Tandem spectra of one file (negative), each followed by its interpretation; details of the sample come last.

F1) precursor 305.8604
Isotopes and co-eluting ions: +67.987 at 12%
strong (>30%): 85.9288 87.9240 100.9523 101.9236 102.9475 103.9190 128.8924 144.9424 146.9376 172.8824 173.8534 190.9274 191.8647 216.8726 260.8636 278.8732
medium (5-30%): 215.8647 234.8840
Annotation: Likely inorganic or metal-containing ion. Retention 17 s. Energy setting: 40.

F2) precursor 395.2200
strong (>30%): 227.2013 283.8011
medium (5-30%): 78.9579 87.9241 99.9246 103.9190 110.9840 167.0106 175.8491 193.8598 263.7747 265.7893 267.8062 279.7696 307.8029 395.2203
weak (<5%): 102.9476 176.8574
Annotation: Likely formula C18H37O7P ([M-H]-, ion C18H36O7P-). Some main peaks are unassigned, so the spectrum may be mixed. The spectrum may be mixed. Retention 17 s. Energy setting: 40.

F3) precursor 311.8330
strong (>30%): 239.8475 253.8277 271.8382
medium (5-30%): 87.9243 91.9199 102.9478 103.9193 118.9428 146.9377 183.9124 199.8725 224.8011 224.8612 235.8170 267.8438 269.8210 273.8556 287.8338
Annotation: Likely inorganic or metal-containing ion. The spectrum may be mixed. Retention 15 s. Energy setting: 40.

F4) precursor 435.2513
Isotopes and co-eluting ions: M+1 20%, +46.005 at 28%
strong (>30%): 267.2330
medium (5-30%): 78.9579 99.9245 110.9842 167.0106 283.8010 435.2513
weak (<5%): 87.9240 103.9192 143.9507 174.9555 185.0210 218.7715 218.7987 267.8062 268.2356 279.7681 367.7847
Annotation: Likely formula C21H41O7P ([M-H]-, ion C21H40O7P-). Retention 17 s. Energy setting: 40.

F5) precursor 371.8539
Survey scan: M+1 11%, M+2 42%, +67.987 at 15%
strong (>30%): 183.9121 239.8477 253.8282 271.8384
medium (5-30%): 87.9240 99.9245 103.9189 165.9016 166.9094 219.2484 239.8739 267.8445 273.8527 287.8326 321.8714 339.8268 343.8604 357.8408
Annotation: Likely inorganic or metal-containing ion. Retention 17 s. Energy setting: 40.

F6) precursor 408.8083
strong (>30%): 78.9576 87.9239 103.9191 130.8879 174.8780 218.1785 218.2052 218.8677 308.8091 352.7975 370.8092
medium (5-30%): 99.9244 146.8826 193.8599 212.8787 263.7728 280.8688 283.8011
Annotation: Likely inorganic or metal-containing ion. The spectrum may be mixed. Retention 11 s. Energy setting: 40.

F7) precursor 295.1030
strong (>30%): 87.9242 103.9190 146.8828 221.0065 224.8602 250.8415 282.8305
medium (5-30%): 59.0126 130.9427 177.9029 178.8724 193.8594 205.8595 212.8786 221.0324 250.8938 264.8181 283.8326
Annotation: Formula: undetermined. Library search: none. The spectrum may be mixed. Retention 8 s. Energy setting: 40.

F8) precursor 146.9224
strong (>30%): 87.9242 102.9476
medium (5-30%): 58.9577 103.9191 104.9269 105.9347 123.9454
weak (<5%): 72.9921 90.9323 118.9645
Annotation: Likely inorganic or metal-containing ion. The spectrum may be mixed. Retention 15 s. Energy setting: 40.

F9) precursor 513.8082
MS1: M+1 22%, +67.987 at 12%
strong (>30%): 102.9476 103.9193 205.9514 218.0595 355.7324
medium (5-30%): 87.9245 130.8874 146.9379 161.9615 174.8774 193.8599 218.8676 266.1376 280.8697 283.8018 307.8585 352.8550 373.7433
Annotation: Likely inorganic or metal-containing ion. Retention 12 s. Energy setting: 40.

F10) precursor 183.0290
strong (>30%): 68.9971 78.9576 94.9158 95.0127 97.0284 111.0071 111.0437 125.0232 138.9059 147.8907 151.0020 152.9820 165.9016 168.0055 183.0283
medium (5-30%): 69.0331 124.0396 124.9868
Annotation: Losses from the precursor: CH4O to 151.0020, C3H2O3 to 97.0284. Ion formula probably C8H7O5-. The spectrum may be mixed. Retention 8 s. Energy setting: 40.

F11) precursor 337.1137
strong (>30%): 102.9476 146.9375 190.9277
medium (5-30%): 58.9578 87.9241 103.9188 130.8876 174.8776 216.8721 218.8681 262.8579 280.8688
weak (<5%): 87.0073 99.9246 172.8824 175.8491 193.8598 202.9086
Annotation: Ion formula probably C13H21O10-. This ion alone may not settle the call. Some main peaks are unassigned, so the spectrum may be mixed. The spectrum may be mixed. Retention 10 s. Energy setting: 40.

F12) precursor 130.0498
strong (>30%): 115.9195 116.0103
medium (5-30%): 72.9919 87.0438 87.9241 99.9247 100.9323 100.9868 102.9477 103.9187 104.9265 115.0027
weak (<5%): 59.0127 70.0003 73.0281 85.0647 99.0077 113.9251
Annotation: Formula: undetermined. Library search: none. The spectrum may be mixed. Retention 10 s. Energy setting: 40.

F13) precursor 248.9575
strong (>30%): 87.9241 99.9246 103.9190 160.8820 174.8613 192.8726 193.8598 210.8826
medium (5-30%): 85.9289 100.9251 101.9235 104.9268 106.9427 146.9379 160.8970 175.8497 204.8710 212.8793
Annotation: Likely inorganic or metal-containing ion. The spectrum may be mixed. Retention 14 s. Energy setting: 40.

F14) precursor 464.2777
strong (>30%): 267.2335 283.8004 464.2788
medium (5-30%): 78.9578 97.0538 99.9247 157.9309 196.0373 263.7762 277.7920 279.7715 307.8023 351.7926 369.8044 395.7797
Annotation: Composition C22H43NO7P-; not identified further. A better scan would help confirm this. The spectrum may be mixed. Retention 8 s. Energy setting: 40.

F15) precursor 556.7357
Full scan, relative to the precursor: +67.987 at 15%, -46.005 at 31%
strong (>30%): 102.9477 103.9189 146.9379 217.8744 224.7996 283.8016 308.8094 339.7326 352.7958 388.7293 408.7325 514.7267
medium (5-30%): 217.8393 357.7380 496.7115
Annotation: Likely inorganic or metal-containing ion. Retention 12 s. Energy setting: 40.

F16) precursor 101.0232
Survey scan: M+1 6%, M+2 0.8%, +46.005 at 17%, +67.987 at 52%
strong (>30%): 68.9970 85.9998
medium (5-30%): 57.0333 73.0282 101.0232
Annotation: Losses from the precursor: CH4O to 68.9970. Formula: undetermined. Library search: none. Retention 18 s. Energy setting: 40.

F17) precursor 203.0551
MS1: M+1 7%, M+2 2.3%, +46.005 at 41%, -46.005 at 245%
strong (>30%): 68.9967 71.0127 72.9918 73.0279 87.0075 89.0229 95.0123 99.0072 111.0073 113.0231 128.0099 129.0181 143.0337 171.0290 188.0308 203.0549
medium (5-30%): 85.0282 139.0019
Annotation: Losses from the precursor: CH4O to 171.0290, C2H4O2 to 143.0337, C5H8O4 to 71.0127. Ion formula probably C8H11O6-. Retention 19 s. Energy setting: 40.

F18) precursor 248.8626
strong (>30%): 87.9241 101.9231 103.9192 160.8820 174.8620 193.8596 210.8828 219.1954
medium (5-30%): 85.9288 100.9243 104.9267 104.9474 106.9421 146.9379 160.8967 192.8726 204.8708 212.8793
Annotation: Likely inorganic or metal-containing ion. The spectrum may be mixed. Retention 13 s. Energy setting: 40.

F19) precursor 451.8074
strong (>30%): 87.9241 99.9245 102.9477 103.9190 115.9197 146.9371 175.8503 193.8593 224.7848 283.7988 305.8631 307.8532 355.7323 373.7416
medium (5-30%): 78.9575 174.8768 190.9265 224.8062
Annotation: Likely inorganic or metal-containing ion. The spectrum may be mixed. Retention 11 s. Energy setting: 40.

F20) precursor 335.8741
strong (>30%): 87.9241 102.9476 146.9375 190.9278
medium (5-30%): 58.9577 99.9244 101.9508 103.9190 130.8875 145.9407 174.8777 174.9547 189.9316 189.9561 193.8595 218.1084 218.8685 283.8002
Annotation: Likely inorganic or metal-containing ion. The spectrum may be mixed. Retention 12 s. Energy setting: 40.

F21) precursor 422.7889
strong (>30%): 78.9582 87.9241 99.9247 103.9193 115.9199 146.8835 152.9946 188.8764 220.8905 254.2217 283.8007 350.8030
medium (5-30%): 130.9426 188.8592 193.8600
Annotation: Likely inorganic or metal-containing ion. The spectrum may be mixed. Retention 15 s. Energy setting: 40.

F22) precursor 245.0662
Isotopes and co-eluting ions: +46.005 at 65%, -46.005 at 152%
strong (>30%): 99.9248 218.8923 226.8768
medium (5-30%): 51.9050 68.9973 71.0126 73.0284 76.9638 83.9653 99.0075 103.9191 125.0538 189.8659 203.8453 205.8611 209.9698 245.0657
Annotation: Losses from the precursor: C6H10O4 to 99.0075. Ion formula probably C10H13O7-. This ion alone may not settle the call. Some main peaks are unassigned, so the spectrum may be mixed. Retention 9 s. Energy setting: 40.

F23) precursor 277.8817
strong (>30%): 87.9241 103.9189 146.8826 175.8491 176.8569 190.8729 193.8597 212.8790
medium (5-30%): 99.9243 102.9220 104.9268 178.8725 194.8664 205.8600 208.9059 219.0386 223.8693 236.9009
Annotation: Likely inorganic or metal-containing ion. The spectrum may be mixed. Retention 11 s. Energy setting: 40.

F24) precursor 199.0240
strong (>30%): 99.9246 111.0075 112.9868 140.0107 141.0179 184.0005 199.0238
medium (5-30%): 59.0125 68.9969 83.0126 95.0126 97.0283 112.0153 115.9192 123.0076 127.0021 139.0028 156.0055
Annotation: Composition C8H7O6-; not identified further. The spectrum may be mixed. Retention 8 s. Energy setting: 40.

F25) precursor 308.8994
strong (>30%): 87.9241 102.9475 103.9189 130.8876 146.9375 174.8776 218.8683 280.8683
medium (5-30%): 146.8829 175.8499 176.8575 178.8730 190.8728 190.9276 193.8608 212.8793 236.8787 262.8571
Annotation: Likely inorganic or metal-containing ion. The spectrum may be mixed. Retention 9 s. Energy setting: 40.

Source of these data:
Source: Edwardsiella tarda
Instrument: Agilent 6470A
Preparation in this study: Cells grown in M9 with or without Arg for 5 h, quenched in cold methanol, extracted with methanol, dried, redissolved in 80% methanol; Vanquish UHPLC with C18 column, Orbitrap MS, Compound Discoverer.
Sample metadata: strain: ATCC 15947; medium: M9 minimal medium; treatment: exogenous L-arginine; time: 5 h; material: Bacterial cells
Study: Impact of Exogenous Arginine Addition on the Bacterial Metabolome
